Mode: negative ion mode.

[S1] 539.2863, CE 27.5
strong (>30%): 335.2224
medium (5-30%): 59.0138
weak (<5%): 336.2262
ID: Likely formula C28H44O10 ([M-H]-, ion C28H43O10-).

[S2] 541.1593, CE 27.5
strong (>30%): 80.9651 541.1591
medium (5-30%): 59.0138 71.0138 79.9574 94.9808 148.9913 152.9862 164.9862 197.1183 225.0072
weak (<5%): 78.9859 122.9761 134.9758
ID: Small ions: 71.0138 C3H3O2-, 59.0138 C2H3O2-.

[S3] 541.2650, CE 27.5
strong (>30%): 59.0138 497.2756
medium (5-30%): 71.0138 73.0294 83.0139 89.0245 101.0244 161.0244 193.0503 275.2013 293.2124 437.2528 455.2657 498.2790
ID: Likely formula C27H42O11 ([M-H]-, ion C27H41O11-).
Fragment ions: 455.2657 = C24H39O8- loss of C3H2O3 | 293.2124 = C18H29O3- | 193.0503 = C10H9O4- | 161.0244 = C9H5O3- | 101.0244 = C4H5O3- | 89.0245 = C3H5O3- | 83.0139 = C4H3O2- | 73.0294 = C3H5O2- | 71.0138 = C3H3O2- | 59.0138 = C2H3O2-

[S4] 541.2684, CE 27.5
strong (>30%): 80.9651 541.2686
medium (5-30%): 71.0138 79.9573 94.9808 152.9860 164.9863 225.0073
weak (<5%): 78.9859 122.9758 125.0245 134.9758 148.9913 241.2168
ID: A weak lead: SQMG 15:0, C24H46O11S, [M-H]-.
Fragment ions: 541.2686 = C24H45O11S- precursor | 225.0073 = C6H9O7S- | 164.9863 = C4H5O5S- | 152.9860 = C3H5O5S- | 148.9913 = C4H5O4S- | 134.9758 = C3H3O4S- | 125.0245 = C6H5O3- | 122.9758 = C2H3O4S- | 94.9808 = CH3O3S- | 80.9651 = HO3S- | 78.9859 = CH3O2S- | 71.0138 = C3H3O2-

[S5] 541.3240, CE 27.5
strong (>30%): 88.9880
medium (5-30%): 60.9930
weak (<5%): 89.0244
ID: Formula candidates: C26H45N4O8- (score 0.13, explains 88%).

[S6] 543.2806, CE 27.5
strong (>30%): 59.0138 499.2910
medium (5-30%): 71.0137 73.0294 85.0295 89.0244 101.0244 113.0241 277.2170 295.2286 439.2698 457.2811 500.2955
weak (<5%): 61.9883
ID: Likely formula C27H44O11 ([M-H]-, ion C27H43O11-).

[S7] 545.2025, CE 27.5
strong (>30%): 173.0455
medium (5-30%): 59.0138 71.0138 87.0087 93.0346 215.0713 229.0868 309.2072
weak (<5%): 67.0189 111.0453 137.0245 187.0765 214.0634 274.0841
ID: Likely formula C28H34O11 ([M-H]-, ion C28H33O11-).
Fragment ions: 215.0713 = C13H11O3- | 187.0765 = C12H11O2- | 173.0455 = C7H9O5- | 137.0245 = C7H5O3- | 111.0453 = C6H7O2- | 93.0346 = C6H5O- | 87.0087 = C3H3O3- | 71.0138 = C3H3O2- | 67.0189 = C4H3O- | 59.0138 = C2H3O2-

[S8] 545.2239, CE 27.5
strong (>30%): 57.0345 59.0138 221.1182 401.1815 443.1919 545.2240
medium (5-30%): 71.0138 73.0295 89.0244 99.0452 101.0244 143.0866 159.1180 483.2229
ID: Likely formula C25H38O13 ([M-H]-, ion C25H37O13-).
Fragment ions: 545.2240 = C25H37O13- precursor | 221.1182 = C13H17O3- | 159.1180 = C12H15- | 143.0866 = C11H11- | 101.0244 = C4H5O3- | 99.0452 = C5H7O2- | 89.0244 = C3H5O3- | 73.0295 = C3H5O2- | 71.0138 = C3H3O2- | 59.0138 = C2H3O2- | 57.0345 = C3H5O-

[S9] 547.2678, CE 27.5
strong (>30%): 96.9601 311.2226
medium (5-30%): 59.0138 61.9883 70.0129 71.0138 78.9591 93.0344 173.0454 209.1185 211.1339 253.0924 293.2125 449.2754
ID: Small ions: 93.0344 C6H5O-, 71.0138 C3H3O2-, 59.0138 C2H3O2-.

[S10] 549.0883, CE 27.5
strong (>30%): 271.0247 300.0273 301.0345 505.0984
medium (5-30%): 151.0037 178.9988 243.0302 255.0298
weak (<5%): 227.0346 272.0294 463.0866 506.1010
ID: Likely formula C24H22O15 ([M-H]-, ion C24H21O15-).

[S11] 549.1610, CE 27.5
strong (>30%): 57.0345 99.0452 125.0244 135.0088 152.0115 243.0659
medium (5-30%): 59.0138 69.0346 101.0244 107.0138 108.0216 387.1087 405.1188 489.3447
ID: Likely formula C26H30O13 ([M-H]-, ion C26H29O13-).
Fragment ions: 387.1087 = C20H19O8- | 152.0115 = C7H4O4-• | 125.0244 = C6H5O3- | 108.0216 = C6H4O2-• | 101.0244 = C4H5O3- | 99.0452 = C5H7O2- | 69.0346 = C4H5O- | 59.0138 = C2H3O2- | 57.0345 = C3H5O-

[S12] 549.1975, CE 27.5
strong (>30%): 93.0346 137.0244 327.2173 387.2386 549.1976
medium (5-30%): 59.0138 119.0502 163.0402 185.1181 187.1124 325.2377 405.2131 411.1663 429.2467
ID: Likely formula C27H34O12 ([M-H]-, ion C27H33O12-).
Fragment ions: 549.1976 = C27H33O12- precursor | 411.1663 = C20H27O9- | 185.1181 = C10H17O3- | 163.0402 = C9H7O3- | 137.0244 = C7H5O3- | 119.0502 = C8H7O- | 93.0346 = C6H5O- | 59.0138 = C2H3O2-

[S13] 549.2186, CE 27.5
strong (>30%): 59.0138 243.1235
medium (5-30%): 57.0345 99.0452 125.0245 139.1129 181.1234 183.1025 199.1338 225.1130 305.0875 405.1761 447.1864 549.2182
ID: Composition C24H37O14-; not identified further.

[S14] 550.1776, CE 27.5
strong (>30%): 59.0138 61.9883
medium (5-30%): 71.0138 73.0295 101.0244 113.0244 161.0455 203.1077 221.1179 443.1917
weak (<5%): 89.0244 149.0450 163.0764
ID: Small ions: 113.0244 C5H5O3-, 101.0244 C4H5O3-, 73.0295 C3H5O2-, 71.0138 C3H3O2-, 59.0138 C2H3O2-.

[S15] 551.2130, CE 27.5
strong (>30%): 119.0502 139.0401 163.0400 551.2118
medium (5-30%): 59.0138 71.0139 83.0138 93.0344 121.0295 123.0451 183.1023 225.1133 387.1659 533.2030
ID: Neutral losses: H2O to 533.2030. Small ions: 139.0401 C7H7O3-, 123.0451 C7H7O2-, 121.0295 C7H5O2-, 119.0502 C8H7O-, 93.0344 C6H5O-, 83.0138 C4H3O2-, 71.0139 C3H3O2-, 59.0138 C2H3O2-.

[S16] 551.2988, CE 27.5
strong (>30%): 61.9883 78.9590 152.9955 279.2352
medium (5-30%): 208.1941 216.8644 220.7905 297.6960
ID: Ion formula probably C26H48O10P-. Much of the strong signal is not assigned to this ion.

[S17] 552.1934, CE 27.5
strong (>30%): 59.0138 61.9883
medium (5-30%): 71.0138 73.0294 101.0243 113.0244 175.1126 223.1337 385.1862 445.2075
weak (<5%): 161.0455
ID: Small ions: 113.0244 C5H5O3-, 101.0243 C4H5O3-, 73.0294 C3H5O2-, 71.0138 C3H3O2-, 59.0138 C2H3O2-.

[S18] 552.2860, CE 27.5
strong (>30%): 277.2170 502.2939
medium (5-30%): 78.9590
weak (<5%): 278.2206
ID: Ion formula probably C26H48ClNO7P-.

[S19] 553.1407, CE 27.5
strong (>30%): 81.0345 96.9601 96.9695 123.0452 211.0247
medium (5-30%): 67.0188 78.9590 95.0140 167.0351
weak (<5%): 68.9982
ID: Ion formula probably C21H29O17-.
Fragment ions: 211.0247 = C9H7O6- | 167.0351 = C8H7O4- | 123.0452 = C7H7O2- | 95.0140 = C5H3O2- | 81.0345 = C5H5O- | 68.9982 = C3HO2- | 67.0188 = C4H3O-

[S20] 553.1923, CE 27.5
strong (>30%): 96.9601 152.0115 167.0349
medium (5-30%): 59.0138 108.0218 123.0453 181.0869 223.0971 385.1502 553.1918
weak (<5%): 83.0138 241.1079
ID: Small ions: 123.0453 C7H7O2-, 59.0138 C2H3O2-.

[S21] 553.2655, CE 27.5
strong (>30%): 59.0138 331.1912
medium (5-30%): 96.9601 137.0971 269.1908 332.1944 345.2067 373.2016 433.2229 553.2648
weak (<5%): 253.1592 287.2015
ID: Likely formula C26H38O9 ([M+CH3COO]-, ion C28H41O11-).

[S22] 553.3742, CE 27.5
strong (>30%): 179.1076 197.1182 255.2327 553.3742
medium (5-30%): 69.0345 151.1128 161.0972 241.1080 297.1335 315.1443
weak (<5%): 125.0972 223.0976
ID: Composition C31H53O8-; not identified further.
Fragment ions: 553.3742 = C31H53O8- precursor | 241.1080 = C12H17O5- | 223.0976 = C12H15O4- | 197.1182 = C11H17O3- | 179.1076 = C11H15O2- | 161.0972 = C11H13O- | 151.1128 = C10H15O- | 125.0972 = C8H13O- | 69.0345 = C4H5O-

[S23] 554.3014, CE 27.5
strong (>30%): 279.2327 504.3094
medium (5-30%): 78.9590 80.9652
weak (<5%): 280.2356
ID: Ion formula probably C26H50ClNO7P-.

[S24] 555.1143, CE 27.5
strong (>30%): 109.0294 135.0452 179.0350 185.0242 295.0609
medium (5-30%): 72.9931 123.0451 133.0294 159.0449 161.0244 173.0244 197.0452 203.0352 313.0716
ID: Likely formula C27H24O13 ([M-H]-, ion C27H23O13-).
Fragment ions: 203.0352 = C11H7O4- | 179.0350 = C9H7O4- | 161.0244 = C9H5O3- | 159.0449 = C10H7O2- | 135.0452 = C8H7O2- | 133.0294 = C8H5O2- | 123.0451 = C7H7O2- | 109.0294 = C6H5O2- | 72.9931 = C2HO3-

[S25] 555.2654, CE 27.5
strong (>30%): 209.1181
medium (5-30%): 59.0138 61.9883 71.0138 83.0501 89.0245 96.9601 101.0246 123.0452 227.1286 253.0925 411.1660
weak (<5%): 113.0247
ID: Small ions: 123.0452 C7H7O2-, 101.0246 C4H5O3-, 89.0245 C3H5O3-, 83.0501 C5H7O-, 71.0138 C3H3O2-, 59.0138 C2H3O2-.

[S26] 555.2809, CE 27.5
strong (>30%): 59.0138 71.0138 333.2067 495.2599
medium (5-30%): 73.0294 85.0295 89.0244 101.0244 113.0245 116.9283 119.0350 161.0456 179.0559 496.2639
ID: Composition C28H43O11-; not identified further.
Fragment ions: 179.0559 = C6H11O6- | 161.0456 = C6H9O5- | 119.0350 = C4H7O4- | 113.0245 = C5H5O3- | 101.0244 = C4H5O3- | 89.0244 = C3H5O3- | 85.0295 = C4H5O2- | 73.0294 = C3H5O2- | 71.0138 = C3H3O2- | 59.0138 = C2H3O2-

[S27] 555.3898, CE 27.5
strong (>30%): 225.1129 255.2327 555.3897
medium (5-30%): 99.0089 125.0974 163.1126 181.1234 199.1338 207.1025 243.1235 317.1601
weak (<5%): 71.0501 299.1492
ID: Composition C31H55O8-; not identified further.

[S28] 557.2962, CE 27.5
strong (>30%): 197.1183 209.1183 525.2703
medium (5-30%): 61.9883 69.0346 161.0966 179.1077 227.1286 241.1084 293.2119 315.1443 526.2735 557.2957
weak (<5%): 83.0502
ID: Likely formula C28H46O11 ([M-H]-, ion C28H45O11-).
Fragment ions: 557.2957 = C28H45O11- precursor | 241.1084 = C12H17O5- | 209.1183 = C12H17O3- | 197.1183 = C11H17O3- | 179.1077 = C11H15O2- | 83.0502 = C5H7O- | 69.0346 = C4H5O-

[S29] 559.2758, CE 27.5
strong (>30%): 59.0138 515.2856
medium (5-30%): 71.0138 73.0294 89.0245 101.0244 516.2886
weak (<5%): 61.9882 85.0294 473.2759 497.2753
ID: Likely formula C27H44O12 ([M-H]-, ion C27H43O12-).
Fragment ions: 473.2759 = C24H41O9- loss of C3H2O3 | 101.0244 = C4H5O3- | 89.0245 = C3H5O3- | 85.0294 = C4H5O2- | 73.0294 = C3H5O2- | 71.0138 = C3H3O2- | 59.0138 = C2H3O2-

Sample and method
Study organism: Canna indica
Instrument: Q Exactive
Study: Reference metabolome of Canna indica, several tissues, redundant spectra removed
